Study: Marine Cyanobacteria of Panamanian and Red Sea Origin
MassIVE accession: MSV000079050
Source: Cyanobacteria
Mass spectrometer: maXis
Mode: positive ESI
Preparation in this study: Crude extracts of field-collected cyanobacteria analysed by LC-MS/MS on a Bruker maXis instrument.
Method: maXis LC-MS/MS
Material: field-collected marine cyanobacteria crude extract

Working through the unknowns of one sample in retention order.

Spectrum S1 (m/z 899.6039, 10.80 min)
strong (>30%): 899.598 [precursor] 219.174 [C15H23O+]
medium (5-30%): 220.178 184.074 897.790 897.620 442.200 133.125 155.145 [C10H19O+] 352.262 682.438 159.079 [C11H11O+] 563.296 [C34H43O7+] 766.464
weak (<5%): 639.428 [C39H59O7+]
Interpretation: Tentative composition C56H83O9+.
Structure candidates for C56H84O10 [M+H-H2O]+, most likely first: CC(C)(C)c1cc(CCC(=O)OCC(CO)(COC(=O)CCc2cc(C(C)(C)C)c(O)c(C(C)(C)C)c2)COC(=O)CCc2cc(C(C)(C)C)c(O)c(C(C)(C)C)c2)cc(C(C)(C)C)c1O 0.31; none of these 0.69

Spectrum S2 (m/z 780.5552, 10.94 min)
strong (>30%): 184.074 780.554 [precursor]
medium (5-30%): 185.077 124.999 [C2H6O4P+] 277.106
weak (<5%): 777.684 313.272 [C19H37O3+] 778.482 778.564 614.371 295.123 776.561 342.731 657.450
Interpretation: Probably PC 36:5, C44H78NO8P, as [M+H]+.

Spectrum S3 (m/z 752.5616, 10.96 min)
strong (>30%): 184.074 752.558 [precursor]
medium (5-30%): 359.259 [C23H35O3+] 380.316 [C23H42NO3+] 185.076 748.521 749.534 125.002 [C2H6O4P+]
weak (<5%): 750.542 390.281 337.101 360.261 482.269 611.490 391.270 607.510 500.268
Interpretation: Tentative composition C43H79NO7P+.

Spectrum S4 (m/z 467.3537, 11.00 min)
strong (>30%): 241.123 [C16H17O2+] 449.343 [C31H45O2+ (H2O lost)]
medium (5-30%): 242.127 450.347 171.081 [C12H11O+] 223.112 [C16H15O+] 187.073 [C12H11O2+] 199.076 [C13H11O2+] 213.092 [C14H13O2+] 253.123 [C17H17O2+] 157.068 197.094 [C14H13O+] 211.076 [C14H11O2+] 181.099 238.097 227.103 467.353 [precursor] 147.042 188.078 226.099 161.059 [C10H9O2+] 208.088
Interpretation: Tentative composition C31H47O3+.
Structure candidates for C31H46O3 [M+H]+, most likely first: omega-hydroxyphylloquinone, CC(=CCC1=C(C)C(=O)c2ccccc2C1=O)CCCC(C)CCCC(C)CCCC(C)CO 0.07; CC(=CCC1=C(C)C(=O)c2ccccc2C1=O)CC(O)CC(C)CCCC(C)CCCC(C)C 0.06; none of these 0.87

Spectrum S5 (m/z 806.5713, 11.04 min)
strong (>30%): 184.074 806.561 [precursor]
medium (5-30%): 519.369 804.734 124.998 185.079 803.594 804.540 471.802 793.590 803.542 803.721 384.147 804.667
weak (<5%): 804.453 639.573 [C43H75O3+] 495.349 693.389 186.075 321.200 677.505 575.515
Interpretation: Probably PC 38:6, C46H80NO8P, as [M+H]+.

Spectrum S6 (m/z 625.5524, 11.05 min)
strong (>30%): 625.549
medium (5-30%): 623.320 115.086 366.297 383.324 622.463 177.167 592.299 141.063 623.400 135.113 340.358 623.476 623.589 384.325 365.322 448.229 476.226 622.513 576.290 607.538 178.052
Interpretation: Tentative composition C37H73N2O5+.

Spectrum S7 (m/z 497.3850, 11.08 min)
strong (>30%): 181.049 [C9H9O4+] 255.123 [C13H19O5+] 199.060 [C9H11O5+]
medium (5-30%): 109.064 [C7H9O+] 153.054 [C8H9O3+] 182.052 495.346 135.043 [C8H7O2+] 494.558 183.052 125.063 471.799 455.339 [C26H47O6+ (C3H6 lost)] 495.422 489.412 256.126 497.383 [precursor] 200.066 494.781 308.810 161.127 422.219
Interpretation: C29H53O6+; most likely C29H52O6 as [M+H]+. No structure assigned.

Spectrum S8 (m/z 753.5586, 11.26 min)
strong (>30%): 184.073 [C5H15NO4P+] 313.273
medium (5-30%): 753.567 314.279 591.501 751.648 261.223 [C18H29O+] 185.073 710.384 227.202 [C14H27O2+] 371.194 573.493 722.516 [C41H73NO7P+ (CH5N lost)] 335.258 113.094 125.000 [C2H6O4P+] 735.535 173.129 [C8H17N2O2+] 380.316 [C23H42NO3+] 381.315 709.381 159.124
Interpretation: A weak lead: SM 37:5;O3, C42H77N2O7P, [M+H]+.

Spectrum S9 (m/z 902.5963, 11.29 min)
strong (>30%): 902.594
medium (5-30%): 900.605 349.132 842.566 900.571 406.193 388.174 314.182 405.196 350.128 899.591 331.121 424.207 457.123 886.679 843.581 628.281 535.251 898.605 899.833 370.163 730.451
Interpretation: Tentative composition C56H77N4O6+. What was isolated is the M+1 isotope of that ion.

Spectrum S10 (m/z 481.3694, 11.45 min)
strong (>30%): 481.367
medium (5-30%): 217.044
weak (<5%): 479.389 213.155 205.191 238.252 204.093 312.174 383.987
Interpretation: Tentative composition C27H54NaO3S+. This ion alone may not settle the call.

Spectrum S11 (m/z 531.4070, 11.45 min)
strong (>30%): 531.406 [precursor] 345.210 [C18H33O4S+] 291.199 105.001 [C3H5O2S+]
medium (5-30%): 273.189 [C15H29O2S+] 123.010 346.212 169.198 275.185 529.414 274.193 111.116 [C8H15+] 528.550 107.000 529.476
weak (<5%): 347.209 348.209 241.219 [C15H29O2+] 167.180 [C12H23+] 191.112 [C9H19O2S+] 364.218 293.198
Interpretation: [M+H]+ of C30H58O5S; probably CCCCCCCCCCCCOC(=O)CCSCCC(=O)OCCCCCCC(O)CCCCC or a near isomer.
Structure candidates for C30H58O5S [M+H]+, most likely first: Didodecyl 3,3'-sulphinylbispropionate, CCCCCCCCCCCCOC(=O)CC[S+]([O-])CCC(=O)OCCCCCCCCCCCC 0.15; CCCCCCCCCCCCOC(=O)CCSCCC(=O)OCCCCCCC(O)CCCCC 0.12; CCCCCCCCCCCCOC(=O)CCSCCC(=O)OCCCCCCCCCCCCO (in silico) 0.11; none of these 0.62

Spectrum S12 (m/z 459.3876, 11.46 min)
strong (>30%): 459.385 [precursor] 273.189 [C15H29O2S+]
medium (5-30%): 241.215 [C15H29O2+] 169.196 [C12H25+] 291.195 219.176 275.178 218.984 143.017 145.097 274.191
weak (<5%): 170.202 456.457 457.346 292.198 457.440
Interpretation: Tentative composition C27H55O3S+.
Structure candidates for C27H54O3S [M+H]+, most likely first: CCCCCCCCCCCCOC(=O)CCS(=O)CCCCCCCCCCCC (in silico) 0.13; none of these 0.87

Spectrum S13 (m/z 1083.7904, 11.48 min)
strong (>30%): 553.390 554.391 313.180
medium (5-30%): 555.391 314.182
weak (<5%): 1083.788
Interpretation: Ion formula C60H116NaO10S2+; adduct and structure open. This ion alone may not settle the call. Some main peaks are unassigned, so the spectrum may be mixed.

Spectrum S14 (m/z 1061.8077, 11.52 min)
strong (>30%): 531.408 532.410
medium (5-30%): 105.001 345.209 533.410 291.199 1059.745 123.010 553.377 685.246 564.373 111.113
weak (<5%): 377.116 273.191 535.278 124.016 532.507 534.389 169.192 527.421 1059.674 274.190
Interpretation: Tentative composition C60H117O10S2+. Some main peaks are unassigned, so the spectrum may be mixed.

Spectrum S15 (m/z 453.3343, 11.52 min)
strong (>30%): 453.333 [precursor] 187.037 [C9H8NaO3+]
medium (5-30%): 415.453
Interpretation: Tentative composition C28H46NaO3+. This ion alone may not settle the call.

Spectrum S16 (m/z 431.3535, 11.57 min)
strong (>30%): 431.353 [precursor] 167.069 [C9H11O3+]
medium (5-30%): 429.318 429.372 151.076 [C9H11O2+] 193.085 [C11H13O3+] 175.080 207.102 [C12H15O3+] 139.074 [C8H11O2+] 217.118 189.088 137.060 [C8H9O2+] 181.088 [C10H13O3+] 413.343 [C28H45O2+ (H2O lost)] 165.090 [C10H13O2+]
weak (<5%): 165.056 [C9H9O3+] 385.346 [C27H45O+ (CH2O2 lost)] 163.124 403.359 [C27H47O2+ (CO lost)] 181.187 149.101 179.105 [C11H15O2+]
Interpretation: Tentative composition C28H47O3+.

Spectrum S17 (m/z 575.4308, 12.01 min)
strong (>30%): 575.428 [precursor]
medium (5-30%): 463.303 [C25H44NaO6+] 351.178 [C17H28NaO6+]
weak (<5%): 464.305 352.181 465.311 333.164 [C17H26NaO5+] 334.162 463.213 221.040
Interpretation: C33H60NaO6+; most likely C33H60O6 as [M+Na]+. No structure assigned.
Structure candidates for C33H60O6 [M+Na]+, most likely first: tris(2-ethylhexyl) cyclohexane-1,2,4-tricarboxylate, CCCCC(CC)COC(=O)C1CCC(C(=O)OCC(CC)CCCC)C(C(=O)OCC(CC)CCCC)C1 0.16; tris(2-ethylhexyl) cyclohexane-1,3,5-tricarboxylate, CCCCC(CC)COC(=O)C1CC(C(=O)OCC(CC)CCCC)CC(C(=O)OCC(CC)CCCC)C1 0.10; tris(2-ethylhexyl) cyclohexane-1,2,3-tricarboxylate, CCCCC(CC)COC(=O)C1CCCC(C(=O)OCC(CC)CCCC)C1C(=O)OCC(CC)CCCC 0.04; tris(6-methylheptyl) cyclohexane-1,2,4-tricarboxylate, CC(C)CCCCCOC(=O)C1CCC(C(=O)OCCCCCC(C)C)C(C(=O)OCCCCCC(C)C)C1 0.03; none of these 0.67

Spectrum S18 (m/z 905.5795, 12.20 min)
strong (>30%): 905.579 [precursor] 609.270 [C35H37N4O6+]
medium (5-30%): 887.574 [C55H75N4O6+ (H2O lost)] 608.264 [C37H38NO7+] 577.245 [C34H33N4O5+] 535.234 [C32H31N4O4+] 610.271 903.622 550.254 536.233 594.243 [C36H36NO7+] 591.265 [C35H35N4O5+] 551.237 [C35H35O6+] 595.248 567.248 [C34H35N2O6+] 627.276 [C35H39N4O7+] 565.288 592.266 [C37H38NO6+] 628.273 549.247 [C33H33N4O4+] 408.227 [C24H30N3O3+] 626.277
Interpretation: Tentative composition C55H77N4O7+.

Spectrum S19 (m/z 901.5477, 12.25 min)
strong (>30%): 901.551 [precursor] 627.282 609.272 [C35H37N4O6+] 626.274 567.264 593.274 [C35H37N4O5+] 520.242 [C29H34N3O6+]
medium (5-30%): 533.256 628.285 887.569 592.266 [C37H38NO6+] 492.251 608.262 [C37H38NO7+] 577.245 [C34H33N4O5+] 568.268 899.173 594.274 870.530 534.260 521.250 591.266 [C35H35N4O5+] 610.269
Interpretation: Tentative composition C55H73N4O7+. This spectrum alone may not be enough to confirm it.
Structure candidates for C55H72N4O7 [M+H]+, most likely first: C=Cc1c(C)c2cc3nc(c4c5[nH]c(cc6nc(cc1[nH]2)C(C=O)=C6CC)c(C)c5C(=O)C4(O)C(=O)OC)C(CCC(=O)OCC=C(C)CCCC(C)CCCC(C)CCCC(C)C)C3C 0.23; none of these 0.77

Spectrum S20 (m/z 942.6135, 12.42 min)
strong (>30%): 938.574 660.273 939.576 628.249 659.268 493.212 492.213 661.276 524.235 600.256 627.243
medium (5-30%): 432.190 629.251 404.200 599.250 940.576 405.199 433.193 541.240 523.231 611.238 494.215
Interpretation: Tentative composition C58H80N5O6+. This ion alone may not settle the call.

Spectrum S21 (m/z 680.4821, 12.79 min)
strong (>30%): 663.453 [C42H64O4P+ (NH3 lost)] 495.270 [C30H40O4P+] 496.272 664.456 [C41H63NO4P+ (CH4 lost)] 439.202 [C26H32O4P+] 551.325 [C34H48O4P+]
medium (5-30%): 678.475 440.199 [C25H31NO4P+] 678.677 193.127 588.877 629.072 552.333 678.589 497.277 677.931 665.466 607.395 [C38H56O4P+ (C4H11N lost)] 663.380 677.483 678.551
Interpretation: Tentative composition C42H67NO4P+.

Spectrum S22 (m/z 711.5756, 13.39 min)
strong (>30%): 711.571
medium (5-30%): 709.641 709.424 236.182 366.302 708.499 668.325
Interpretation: Tentative composition C42H79O8+. This ion alone may not settle the call.

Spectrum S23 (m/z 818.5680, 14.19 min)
strong (>30%): 184.072 [C5H15NO4P+] 818.567 [precursor] 635.502 636.501
medium (5-30%): 759.494 [C44H72O8P+ (C3H9N lost)] 637.509 146.981 566.487 255.270 [C17H35O+] 590.471 631.517 256.272 449.277 765.155 700.027 638.515 373.265 815.502 814.581 816.602 185.079 [C9H13O4+] 815.605
Interpretation: Tentative composition C47H81NO8P+.

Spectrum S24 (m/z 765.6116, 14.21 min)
strong (>30%): 184.074 765.609 [precursor]
medium (5-30%): 583.506 185.074 584.519 124.997 [C4HN2O3+]
weak (<5%): 624.506 126.007 185.990
Interpretation: A weak lead: PC 33:0, C41H82NO8P, [M+NH4]+.
